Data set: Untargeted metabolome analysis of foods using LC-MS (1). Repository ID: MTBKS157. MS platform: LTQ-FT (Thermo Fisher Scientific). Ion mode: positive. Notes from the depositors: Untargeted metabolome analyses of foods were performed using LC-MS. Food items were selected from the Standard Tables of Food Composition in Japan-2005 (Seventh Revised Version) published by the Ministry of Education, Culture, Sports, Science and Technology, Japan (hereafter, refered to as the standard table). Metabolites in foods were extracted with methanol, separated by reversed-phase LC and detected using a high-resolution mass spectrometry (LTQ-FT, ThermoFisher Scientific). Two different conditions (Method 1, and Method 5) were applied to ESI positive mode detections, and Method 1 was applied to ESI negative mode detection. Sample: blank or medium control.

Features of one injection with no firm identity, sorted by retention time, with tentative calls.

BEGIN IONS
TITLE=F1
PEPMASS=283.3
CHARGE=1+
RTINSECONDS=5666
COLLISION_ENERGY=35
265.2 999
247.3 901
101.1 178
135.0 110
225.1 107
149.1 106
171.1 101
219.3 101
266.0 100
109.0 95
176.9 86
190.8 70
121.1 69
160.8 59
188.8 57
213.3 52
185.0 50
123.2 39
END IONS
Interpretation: Ion formula probably C18H35O2+. This scan alone may not settle the call.

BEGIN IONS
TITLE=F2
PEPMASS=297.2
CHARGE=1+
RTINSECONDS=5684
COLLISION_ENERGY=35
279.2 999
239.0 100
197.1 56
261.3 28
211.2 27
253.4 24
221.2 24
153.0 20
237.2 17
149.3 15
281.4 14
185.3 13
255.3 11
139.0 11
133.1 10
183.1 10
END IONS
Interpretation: Composition C18H33O3+; not identified further. This scan alone may not settle the call.

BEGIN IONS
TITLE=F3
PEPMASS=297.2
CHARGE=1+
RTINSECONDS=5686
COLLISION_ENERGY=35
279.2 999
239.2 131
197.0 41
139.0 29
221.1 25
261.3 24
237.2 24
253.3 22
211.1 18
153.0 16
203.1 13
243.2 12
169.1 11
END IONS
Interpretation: Composition C18H33O3+; not identified further. This scan alone may not settle the call.

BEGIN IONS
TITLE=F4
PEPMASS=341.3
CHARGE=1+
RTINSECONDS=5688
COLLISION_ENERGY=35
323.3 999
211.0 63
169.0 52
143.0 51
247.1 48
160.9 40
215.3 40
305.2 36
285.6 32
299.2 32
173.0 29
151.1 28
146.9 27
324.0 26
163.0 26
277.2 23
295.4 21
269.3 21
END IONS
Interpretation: Ion formula probably C23H33O2+. This spectrum alone may not be enough to confirm it.

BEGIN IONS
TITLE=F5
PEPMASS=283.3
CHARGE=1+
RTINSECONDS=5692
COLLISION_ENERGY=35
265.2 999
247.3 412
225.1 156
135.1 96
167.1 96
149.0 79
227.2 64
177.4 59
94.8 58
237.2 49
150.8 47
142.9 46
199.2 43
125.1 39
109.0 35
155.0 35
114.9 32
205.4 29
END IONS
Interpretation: Ion formula probably C18H35O2+. This spectrum alone may not be enough to confirm it.

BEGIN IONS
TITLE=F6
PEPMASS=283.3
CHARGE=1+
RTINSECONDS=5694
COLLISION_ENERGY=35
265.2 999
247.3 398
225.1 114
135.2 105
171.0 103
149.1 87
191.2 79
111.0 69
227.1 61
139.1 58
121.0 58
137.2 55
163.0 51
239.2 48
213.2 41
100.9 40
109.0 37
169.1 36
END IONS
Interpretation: Ion formula probably C18H35O2+. This spectrum alone may not be enough to confirm it.

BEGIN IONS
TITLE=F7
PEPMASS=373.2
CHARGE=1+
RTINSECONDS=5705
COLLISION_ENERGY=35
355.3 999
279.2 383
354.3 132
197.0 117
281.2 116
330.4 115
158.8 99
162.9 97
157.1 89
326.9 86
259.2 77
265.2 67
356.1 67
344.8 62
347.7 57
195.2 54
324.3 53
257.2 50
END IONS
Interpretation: Ion formula probably C23H33O4+. This spectrum alone may not be enough to confirm it.

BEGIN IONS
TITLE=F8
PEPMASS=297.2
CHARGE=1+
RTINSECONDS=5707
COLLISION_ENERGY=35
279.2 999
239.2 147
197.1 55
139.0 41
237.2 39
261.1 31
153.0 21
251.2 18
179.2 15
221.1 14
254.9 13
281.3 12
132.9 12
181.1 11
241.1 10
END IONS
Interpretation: Ion formula probably C18H33O3+. This spectrum alone may not be enough to confirm it.

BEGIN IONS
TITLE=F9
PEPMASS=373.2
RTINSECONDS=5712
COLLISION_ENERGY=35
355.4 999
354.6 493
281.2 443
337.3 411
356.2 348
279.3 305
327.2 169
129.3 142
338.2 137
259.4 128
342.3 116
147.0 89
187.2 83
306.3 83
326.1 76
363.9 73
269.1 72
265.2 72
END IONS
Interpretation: Ion formula probably C23H33O4+. This spectrum alone may not be enough to confirm it.

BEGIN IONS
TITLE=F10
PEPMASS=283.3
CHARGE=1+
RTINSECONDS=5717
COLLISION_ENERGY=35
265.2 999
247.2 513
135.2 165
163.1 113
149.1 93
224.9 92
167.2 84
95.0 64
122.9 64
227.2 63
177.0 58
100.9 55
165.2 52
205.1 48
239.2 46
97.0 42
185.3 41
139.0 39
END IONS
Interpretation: Ion formula probably C18H35O2+. This scan alone may not settle the call.

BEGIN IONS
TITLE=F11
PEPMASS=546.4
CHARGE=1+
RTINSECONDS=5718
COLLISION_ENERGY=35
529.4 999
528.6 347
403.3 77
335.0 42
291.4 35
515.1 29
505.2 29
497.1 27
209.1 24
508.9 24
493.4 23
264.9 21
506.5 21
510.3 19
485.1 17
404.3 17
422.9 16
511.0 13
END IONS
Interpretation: Ion formula probably C29H56NO8+. This spectrum alone may not be enough to confirm it.

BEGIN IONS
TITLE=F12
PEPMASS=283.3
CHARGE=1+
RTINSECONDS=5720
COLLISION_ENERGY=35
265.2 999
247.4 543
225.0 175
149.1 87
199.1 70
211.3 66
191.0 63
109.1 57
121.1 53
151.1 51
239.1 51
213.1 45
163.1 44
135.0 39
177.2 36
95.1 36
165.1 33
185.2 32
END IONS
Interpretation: Ion formula probably C18H35O2+. This scan alone may not settle the call.

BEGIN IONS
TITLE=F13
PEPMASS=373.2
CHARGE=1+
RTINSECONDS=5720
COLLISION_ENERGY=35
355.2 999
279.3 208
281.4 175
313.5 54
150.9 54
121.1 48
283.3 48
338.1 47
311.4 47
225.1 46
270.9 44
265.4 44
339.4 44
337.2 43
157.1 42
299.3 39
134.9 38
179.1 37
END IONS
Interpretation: Ion formula probably C23H33O4+. This spectrum alone may not be enough to confirm it.

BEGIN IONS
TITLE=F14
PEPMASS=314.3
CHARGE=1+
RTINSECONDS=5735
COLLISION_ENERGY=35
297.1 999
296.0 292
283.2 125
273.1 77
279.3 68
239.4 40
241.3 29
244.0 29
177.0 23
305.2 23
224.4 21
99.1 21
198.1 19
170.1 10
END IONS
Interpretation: Ion formula probably C18H36NO3+. Another ion of the same compound would help confirm this.

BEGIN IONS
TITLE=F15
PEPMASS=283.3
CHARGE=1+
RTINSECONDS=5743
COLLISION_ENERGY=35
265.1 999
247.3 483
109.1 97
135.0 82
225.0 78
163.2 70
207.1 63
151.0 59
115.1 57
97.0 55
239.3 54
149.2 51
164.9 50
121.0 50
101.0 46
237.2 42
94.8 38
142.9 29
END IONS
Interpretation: Ion formula probably C18H35O2+. This scan alone may not settle the call.

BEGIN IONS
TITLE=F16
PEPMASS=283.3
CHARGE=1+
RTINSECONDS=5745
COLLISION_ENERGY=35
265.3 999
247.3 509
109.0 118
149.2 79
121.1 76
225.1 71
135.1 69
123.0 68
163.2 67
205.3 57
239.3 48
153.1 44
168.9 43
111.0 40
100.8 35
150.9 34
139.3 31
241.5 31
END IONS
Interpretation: Ion formula probably C18H35O2+. This scan alone may not settle the call.

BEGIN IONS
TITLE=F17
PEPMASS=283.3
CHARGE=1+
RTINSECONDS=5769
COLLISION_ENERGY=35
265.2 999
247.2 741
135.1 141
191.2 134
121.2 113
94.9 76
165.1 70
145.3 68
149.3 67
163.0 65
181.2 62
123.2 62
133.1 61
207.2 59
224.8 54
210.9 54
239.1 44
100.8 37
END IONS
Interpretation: Ion formula probably C18H35O2+. This spectrum alone may not be enough to confirm it.

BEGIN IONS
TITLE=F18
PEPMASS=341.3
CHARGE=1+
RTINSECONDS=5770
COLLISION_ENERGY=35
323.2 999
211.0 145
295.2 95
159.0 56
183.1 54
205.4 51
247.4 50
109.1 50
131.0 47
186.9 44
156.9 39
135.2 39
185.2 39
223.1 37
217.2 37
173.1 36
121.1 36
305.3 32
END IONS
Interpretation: Ion formula probably C23H33O2+. This spectrum alone may not be enough to confirm it.

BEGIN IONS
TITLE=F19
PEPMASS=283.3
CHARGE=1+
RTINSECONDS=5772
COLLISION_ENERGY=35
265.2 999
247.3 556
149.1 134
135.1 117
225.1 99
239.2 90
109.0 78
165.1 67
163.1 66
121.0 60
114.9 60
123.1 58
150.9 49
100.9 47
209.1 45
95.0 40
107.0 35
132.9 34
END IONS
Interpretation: Ion formula probably C18H35O2+. This spectrum alone may not be enough to confirm it.

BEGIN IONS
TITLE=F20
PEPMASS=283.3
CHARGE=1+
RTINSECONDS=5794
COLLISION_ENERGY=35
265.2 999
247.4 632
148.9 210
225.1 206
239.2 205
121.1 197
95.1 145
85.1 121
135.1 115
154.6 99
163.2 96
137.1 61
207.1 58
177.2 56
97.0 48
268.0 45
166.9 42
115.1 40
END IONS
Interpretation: Ion formula probably C18H35O2+. This spectrum alone may not be enough to confirm it.

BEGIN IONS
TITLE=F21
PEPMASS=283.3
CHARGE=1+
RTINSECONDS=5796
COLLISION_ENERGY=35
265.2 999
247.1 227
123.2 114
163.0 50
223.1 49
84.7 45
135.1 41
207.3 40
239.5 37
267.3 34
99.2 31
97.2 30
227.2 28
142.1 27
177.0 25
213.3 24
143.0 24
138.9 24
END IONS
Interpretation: Ion formula probably C18H35O2+. This spectrum alone may not be enough to confirm it.

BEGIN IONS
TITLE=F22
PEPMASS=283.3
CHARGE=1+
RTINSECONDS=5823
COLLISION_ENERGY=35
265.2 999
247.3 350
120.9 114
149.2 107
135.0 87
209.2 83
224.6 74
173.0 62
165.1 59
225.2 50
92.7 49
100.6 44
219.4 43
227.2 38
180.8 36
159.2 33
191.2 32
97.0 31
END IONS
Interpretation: Ion formula probably C18H35O2+. This spectrum alone may not be enough to confirm it.

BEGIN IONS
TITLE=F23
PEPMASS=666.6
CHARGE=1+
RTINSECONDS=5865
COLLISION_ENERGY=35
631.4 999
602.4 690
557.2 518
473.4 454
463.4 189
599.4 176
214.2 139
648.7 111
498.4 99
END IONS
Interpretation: Ion formula probably C41H80NO5+. This spectrum alone may not be enough to confirm it.

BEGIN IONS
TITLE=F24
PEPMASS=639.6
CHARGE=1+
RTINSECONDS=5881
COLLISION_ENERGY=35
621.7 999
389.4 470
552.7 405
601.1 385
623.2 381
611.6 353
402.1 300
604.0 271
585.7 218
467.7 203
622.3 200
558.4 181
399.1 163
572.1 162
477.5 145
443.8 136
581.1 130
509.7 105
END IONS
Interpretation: Ion formula probably C39H75O6+. Another ion of the same compound would help confirm this.

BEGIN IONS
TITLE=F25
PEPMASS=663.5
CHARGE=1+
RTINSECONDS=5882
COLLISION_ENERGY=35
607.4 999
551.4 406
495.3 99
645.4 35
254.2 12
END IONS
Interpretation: Ion formula probably C42H64O4P+. This spectrum alone may not be enough to confirm it.
